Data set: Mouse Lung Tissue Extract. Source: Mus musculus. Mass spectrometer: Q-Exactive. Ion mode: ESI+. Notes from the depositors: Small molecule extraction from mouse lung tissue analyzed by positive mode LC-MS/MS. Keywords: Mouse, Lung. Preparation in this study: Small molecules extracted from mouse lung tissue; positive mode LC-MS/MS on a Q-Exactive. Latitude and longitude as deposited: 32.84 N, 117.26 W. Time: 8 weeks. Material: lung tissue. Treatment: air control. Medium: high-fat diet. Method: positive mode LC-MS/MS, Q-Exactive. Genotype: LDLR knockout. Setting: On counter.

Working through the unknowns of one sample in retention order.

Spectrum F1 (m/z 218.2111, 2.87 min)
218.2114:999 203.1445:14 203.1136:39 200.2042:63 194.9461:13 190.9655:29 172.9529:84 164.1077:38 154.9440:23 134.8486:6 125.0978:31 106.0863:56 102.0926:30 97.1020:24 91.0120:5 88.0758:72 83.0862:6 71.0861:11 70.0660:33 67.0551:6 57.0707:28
Ion formula C12H28NO2+; adduct and structure open.

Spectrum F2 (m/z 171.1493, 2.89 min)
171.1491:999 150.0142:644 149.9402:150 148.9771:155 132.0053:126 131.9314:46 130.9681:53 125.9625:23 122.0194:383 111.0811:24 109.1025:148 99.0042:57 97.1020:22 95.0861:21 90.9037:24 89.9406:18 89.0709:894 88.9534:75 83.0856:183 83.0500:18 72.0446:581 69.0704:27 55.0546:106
Tentatively 3-Cyclohexyl-1,1-dimethylurea, CN(C)C(=O)NC1CCCCC1 (C9H18N2O, [M+H]+).
Assigned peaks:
  171.1491: C9H19N2O+ (precursor)
  89.0709: C3H9N2O+ (C6H10 lost)
  83.0856: C6H11+ (C3H8N2O lost)
  72.0446: C3H6NO+ (C6H13N lost)
  55.0546: C4H7+ (C5H12N2O lost)
Chance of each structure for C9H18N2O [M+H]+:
  3-Cyclohexyl-1,1-dimethylurea, CN(C)C(=O)NC1CCCCC1 (61%)
  something else (39%)

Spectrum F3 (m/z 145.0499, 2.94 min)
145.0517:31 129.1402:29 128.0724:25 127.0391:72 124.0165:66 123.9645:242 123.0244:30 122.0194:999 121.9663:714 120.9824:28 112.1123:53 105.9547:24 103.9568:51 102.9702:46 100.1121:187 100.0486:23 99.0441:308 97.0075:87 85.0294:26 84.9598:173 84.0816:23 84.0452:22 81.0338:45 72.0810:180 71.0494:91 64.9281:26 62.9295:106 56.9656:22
Ion formula C6H9O4+; adduct and structure open. Much of the strong signal is not assigned to this ion.

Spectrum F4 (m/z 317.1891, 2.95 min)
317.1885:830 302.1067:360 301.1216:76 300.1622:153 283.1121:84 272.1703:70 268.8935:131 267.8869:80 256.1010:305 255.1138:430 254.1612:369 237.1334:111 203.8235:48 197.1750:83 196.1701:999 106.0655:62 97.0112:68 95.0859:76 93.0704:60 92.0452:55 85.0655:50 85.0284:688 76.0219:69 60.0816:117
Losses from the precursor: NH3 to 300.1622. By mass alone: 106.0655 C7H8N+, 95.0859 C7H11+, 93.0704 C7H9+, 85.0284 C4H5O2+, 60.0816 C3H10N+. No formula scored well. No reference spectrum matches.

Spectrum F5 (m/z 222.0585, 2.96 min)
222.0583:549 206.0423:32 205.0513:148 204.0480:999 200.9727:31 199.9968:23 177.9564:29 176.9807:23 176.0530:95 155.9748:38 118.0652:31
Likely formula C11H11NO2S ([M+H]+, ion C11H12NO2S+).
Assigned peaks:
  222.0583: C11H12NO2S+ (precursor)
  204.0480: C11H10NOS+ (H2O lost)
  176.0530: C10H10NS+ (CH2O2 lost)

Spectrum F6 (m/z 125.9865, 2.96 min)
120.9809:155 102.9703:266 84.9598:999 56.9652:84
Reads as calcium adduct ion (CaC3H4NO2+).

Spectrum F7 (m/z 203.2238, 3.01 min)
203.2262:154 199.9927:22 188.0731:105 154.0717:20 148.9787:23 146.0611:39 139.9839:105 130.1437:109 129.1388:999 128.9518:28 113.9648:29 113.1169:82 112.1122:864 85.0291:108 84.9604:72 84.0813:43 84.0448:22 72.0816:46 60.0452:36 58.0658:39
C10H26N4, seen as [M+H]+; assigned to Spermine, NCCCNCCCCNCCCN. Much of the strong signal is not assigned to this ion.

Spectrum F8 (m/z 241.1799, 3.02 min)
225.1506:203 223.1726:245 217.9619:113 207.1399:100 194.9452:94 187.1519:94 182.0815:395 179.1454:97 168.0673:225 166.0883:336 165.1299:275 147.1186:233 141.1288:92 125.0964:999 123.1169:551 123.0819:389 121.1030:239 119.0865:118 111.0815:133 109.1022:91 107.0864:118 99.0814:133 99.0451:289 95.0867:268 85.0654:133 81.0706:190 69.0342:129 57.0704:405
Likely formula C14H24O3 ([M+H]+, ion C14H25O3+).
Assigned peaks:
  125.0964: C8H13O+ (C6H12O2 lost)
  123.1169: C9H15+ (C5H10O3 lost)
  119.0865: C9H11+ (C5H14O3 lost)
  111.0815: C7H11O+ (C7H14O2 lost)
  109.1022: C8H13+ (C6H12O3 lost)
  107.0864: C8H11+ (C6H14O3 lost)
  99.0814: C6H11O+ (C8H14O2 lost)
  99.0451: C5H7O2+ (C9H18O lost)
  95.0867: C7H11+ (C7H14O3 lost)
  85.0654: C5H9O+ (C9H16O2 lost)
  81.0706: C6H9+ (C8H16O3 lost)
  69.0342: C4H5O+ (C10H20O2 lost)
  57.0704: C4H9+ (C10H16O3 lost)

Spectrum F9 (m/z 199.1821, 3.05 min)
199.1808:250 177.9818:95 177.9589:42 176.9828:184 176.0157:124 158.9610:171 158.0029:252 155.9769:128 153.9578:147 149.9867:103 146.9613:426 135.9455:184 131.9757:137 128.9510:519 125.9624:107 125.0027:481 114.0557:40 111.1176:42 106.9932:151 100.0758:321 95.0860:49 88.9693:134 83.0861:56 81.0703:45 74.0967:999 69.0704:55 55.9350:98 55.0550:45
Likely formula C11H22N2O ([M+H]+, ion C11H23N2O+). Much of the strong signal is not assigned to this ion.

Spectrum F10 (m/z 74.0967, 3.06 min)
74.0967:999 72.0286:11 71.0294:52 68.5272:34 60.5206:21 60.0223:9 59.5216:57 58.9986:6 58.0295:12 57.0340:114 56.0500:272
Tentative composition C4H12N+. This scan alone may not settle the call.

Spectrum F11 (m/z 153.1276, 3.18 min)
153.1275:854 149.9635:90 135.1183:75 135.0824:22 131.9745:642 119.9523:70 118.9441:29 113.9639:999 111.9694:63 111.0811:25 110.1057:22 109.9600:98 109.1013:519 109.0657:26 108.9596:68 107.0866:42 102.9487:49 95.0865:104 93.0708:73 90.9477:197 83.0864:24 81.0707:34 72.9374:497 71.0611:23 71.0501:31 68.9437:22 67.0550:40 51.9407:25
Ion formula C10H17O+; adduct and structure open. Much of the strong signal is not assigned to this ion.

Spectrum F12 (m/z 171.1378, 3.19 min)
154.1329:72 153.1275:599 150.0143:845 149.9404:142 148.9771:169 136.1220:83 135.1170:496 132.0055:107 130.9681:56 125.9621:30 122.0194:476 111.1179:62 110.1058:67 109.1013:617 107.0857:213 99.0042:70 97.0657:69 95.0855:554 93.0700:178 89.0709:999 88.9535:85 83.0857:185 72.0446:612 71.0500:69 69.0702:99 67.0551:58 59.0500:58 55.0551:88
Ion formula C10H19O2+; adduct and structure open.

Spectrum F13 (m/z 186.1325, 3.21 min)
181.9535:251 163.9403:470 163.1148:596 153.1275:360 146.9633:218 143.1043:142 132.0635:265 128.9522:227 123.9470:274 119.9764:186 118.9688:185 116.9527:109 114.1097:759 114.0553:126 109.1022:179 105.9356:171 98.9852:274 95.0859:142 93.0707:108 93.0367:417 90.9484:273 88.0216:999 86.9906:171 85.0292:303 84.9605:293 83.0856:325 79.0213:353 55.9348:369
By mass alone: 109.1022 C8H13+, 95.0859 C7H11+, 83.0856 C6H11+. No formula scored well. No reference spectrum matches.

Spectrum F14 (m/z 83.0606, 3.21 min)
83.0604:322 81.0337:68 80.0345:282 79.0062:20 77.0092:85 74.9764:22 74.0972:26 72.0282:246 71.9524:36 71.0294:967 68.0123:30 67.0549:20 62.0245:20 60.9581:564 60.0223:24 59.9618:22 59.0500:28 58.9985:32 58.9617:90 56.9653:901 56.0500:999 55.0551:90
Tentative composition C4H7N2+. The call may need more than this one scan. Much of the strong signal is not assigned to this ion.

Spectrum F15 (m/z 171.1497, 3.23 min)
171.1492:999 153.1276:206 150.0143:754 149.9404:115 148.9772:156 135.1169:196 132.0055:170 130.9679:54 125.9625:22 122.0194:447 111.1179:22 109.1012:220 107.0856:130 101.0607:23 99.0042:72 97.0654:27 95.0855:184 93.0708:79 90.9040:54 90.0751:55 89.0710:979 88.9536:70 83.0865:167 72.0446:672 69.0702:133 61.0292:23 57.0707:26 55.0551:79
Tentatively 3-Cyclohexyl-1,1-dimethylurea, CN(C)C(=O)NC1CCCCC1 (C9H18N2O, [M+H]+).
Assigned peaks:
  171.1492: C9H19N2O+ (precursor)
  109.1012: C8H13+ (CH6N2O lost)
  107.0856: C8H11+ (CH8N2O lost)
  95.0855: C7H11+ (C2H8N2O lost)
  93.0708: C7H9+ (C2H10N2O lost)
  89.0710: C3H9N2O+ (C6H10 lost)
  83.0865: C6H11+ (C3H8N2O lost)
  72.0446: C3H6NO+ (C6H13N lost)
  69.0702: C5H9+ (C4H10N2O lost)
  55.0551: C4H7+ (C5H12N2O lost)
Chance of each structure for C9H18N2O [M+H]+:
  3-Cyclohexyl-1,1-dimethylurea, CN(C)C(=O)NC1CCCCC1 (60%)
  something else (40%)
